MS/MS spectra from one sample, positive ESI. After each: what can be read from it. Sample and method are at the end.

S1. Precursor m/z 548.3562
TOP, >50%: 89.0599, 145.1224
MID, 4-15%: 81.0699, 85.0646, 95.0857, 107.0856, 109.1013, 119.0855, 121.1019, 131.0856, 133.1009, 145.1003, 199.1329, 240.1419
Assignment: Ion formula probably C24H55NO10P+. Another ion of the same compound would help confirm this. It comes off at 630 s.
Peaks:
m/z 199.1329 C11H19O3+
m/z 145.1224 C8H17O2+
m/z 133.1009 C10H13+
m/z 131.0856 C10H11+
m/z 121.1019 C9H13+
m/z 119.0855 C9H11+
m/z 109.1013 C8H13+
m/z 107.0856 C8H11+
m/z 95.0857 C7H11+
m/z 89.0599 C4H9O2+
m/z 85.0646 C5H9O+
m/z 81.0699 C6H9+

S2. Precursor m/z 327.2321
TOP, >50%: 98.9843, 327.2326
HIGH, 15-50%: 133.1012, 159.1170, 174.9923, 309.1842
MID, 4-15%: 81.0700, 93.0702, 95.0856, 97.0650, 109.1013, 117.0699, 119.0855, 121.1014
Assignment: The ion is C22H31O2+. It comes off at 599 s.

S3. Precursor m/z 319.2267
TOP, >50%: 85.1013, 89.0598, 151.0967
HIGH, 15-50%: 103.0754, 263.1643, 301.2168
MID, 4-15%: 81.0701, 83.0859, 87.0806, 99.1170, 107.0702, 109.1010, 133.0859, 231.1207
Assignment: Likely formula C20H30O3 ([M+H]+, ion C20H31O3+). It comes off at 656 s.
Peaks:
m/z 301.2168 C20H29O2+ loss of H2O
m/z 263.1643 C16H23O3+ loss of C4H8
m/z 109.1010 C8H13+
m/z 107.0702 C4H11O3+
m/z 103.0754 C5H11O2+
m/z 99.1170 C7H15+
m/z 87.0806 C5H11O+
m/z 85.1013 C6H13+
m/z 83.0859 C6H11+
m/z 81.0701 C6H9+

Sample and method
Source given for the study: environmental samples
Mass spectrometer: Q Exactive
Setting: coral reef
Material: reef water dissolved organic matter
Study: Moorea2021 Diel PearlJam Recharge
Repository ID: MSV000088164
